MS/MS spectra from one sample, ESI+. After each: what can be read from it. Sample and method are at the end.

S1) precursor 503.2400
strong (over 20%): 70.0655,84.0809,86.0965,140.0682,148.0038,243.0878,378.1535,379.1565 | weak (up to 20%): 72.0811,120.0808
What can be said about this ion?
Best ion formula, uncertain: C21H40N2NaO8S+. Another ion of the same compound would help confirm this. Estimated probability 0.73. Retention 2.8 min.
Annotated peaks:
- 378.1535 C14H29NNaO7S+
- 140.0682 C5H11NNaO2+
- 120.0808 C8H10N+
- 86.0965 C5H12N+
- 84.0809 C5H10N+
- 72.0811 C4H10N+
- 70.0655 C4H8N+

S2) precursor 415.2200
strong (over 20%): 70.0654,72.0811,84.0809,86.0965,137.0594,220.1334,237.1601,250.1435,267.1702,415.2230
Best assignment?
Ion C23H31N2O5+, likely [M+H]+ of C23H30N2O5; structure open. Estimated probability 0.80. Retention 2.8 min.
Possible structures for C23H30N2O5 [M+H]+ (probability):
- COc1cc(CCC(=O)NCCCCNC(=O)CCc2ccc(O)cc2)ccc1O (in silico) (0.14)
- something else (0.86)
Annotated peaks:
- 415.2230 C23H31N2O5+ (precursor)
- 267.1702 C14H23N2O3+
- 250.1435 C14H20NO3+
- 237.1601 C13H21N2O2+
- 220.1334 C13H18NO2+
- 137.0594 C8H9O2+
- 86.0965 C5H12N+
- 84.0809 C5H10N+
- 72.0811 C4H10N+
- 70.0654 C4H8N+

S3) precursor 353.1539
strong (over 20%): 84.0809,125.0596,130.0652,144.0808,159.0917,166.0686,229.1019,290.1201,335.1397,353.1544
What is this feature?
By mass alone: 144.0808 C10H10N+, 130.0652 C9H8N+, 84.0809 C5H10N+. Tentative formulas, best first: C17H25N2O4S+ (89% of fragment height). Retention 2.7 min.

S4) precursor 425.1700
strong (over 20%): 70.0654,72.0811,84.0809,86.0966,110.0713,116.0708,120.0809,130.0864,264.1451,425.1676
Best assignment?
By mass alone: 120.0809 C8H10N+, 116.0708 C5H10NO2+, 86.0966 C5H12N+, 84.0809 C5H10N+, 72.0811 C4H10N+, 70.0654 C4H8N+. Retention 2.5 min.

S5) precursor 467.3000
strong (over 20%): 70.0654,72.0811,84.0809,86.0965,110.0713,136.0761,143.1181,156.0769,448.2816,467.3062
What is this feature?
By mass alone: 86.0965 C5H12N+, 84.0809 C5H10N+, 72.0811 C4H10N+, 70.0654 C4H8N+. Retention 2.7 min.

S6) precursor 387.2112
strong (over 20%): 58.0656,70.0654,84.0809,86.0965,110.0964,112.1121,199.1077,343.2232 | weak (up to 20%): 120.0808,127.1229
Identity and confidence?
Precursor loses CO2 to 343.2232. By mass alone: 127.1229 C7H15N2+, 120.0808 C8H10N+, 112.1121 C7H14N+, 110.0964 C7H12N+, 86.0965 C5H12N+, 84.0809 C5H10N+, 70.0654 C4H8N+, 58.0656 C3H8N+. Tentative formulas, best first: C18H31N2O7+ (97% of fragment height). Retention 2.5 min.

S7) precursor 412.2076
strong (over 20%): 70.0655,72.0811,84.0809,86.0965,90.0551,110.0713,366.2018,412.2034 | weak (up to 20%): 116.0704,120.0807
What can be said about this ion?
Precursor loses CH2O2 to 366.2018. Tentative formulas, best first: C19H30N3O7+ (100% of fragment height). If right, neutral C19H29N3O7, [M+H]+. Under C19H30N3O7+: fragment formulas: 366.2018 C18H28N3O5+, 120.0807 C8H10N+, 116.0704 C5H10NO2+, 110.0713 C5H8N3+, 90.0551 C3H8NO2+, 86.0965 C5H12N+, 84.0809 C5H10N+, 72.0811 C4H10N+, 70.0655 C4H8N+. Retention 2.4 min.

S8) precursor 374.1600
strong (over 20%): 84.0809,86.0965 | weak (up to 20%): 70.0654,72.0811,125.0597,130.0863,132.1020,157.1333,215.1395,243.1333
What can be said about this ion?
By mass alone: 86.0965 C5H12N+, 84.0809 C5H10N+, 72.0811 C4H10N+, 70.0654 C4H8N+. Retention 2.3 min.

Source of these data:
Organism or sample type: Mus musculus
Acquired on: Q Exactive
Study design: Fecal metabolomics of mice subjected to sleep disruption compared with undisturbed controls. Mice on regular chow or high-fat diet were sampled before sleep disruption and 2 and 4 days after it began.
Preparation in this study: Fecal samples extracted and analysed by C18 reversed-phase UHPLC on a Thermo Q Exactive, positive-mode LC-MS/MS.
Sample: strain: C57BL/6N; treatment: control (no sleep disruption); medium: regular chow diet; time: before sleep disruption; material: feces; latitude and longitude as deposited: 42.06 N, 87.67 W; method: C18 RP UHPLC, Q Exactive, positive mode
Data set: ONR MouseStudy
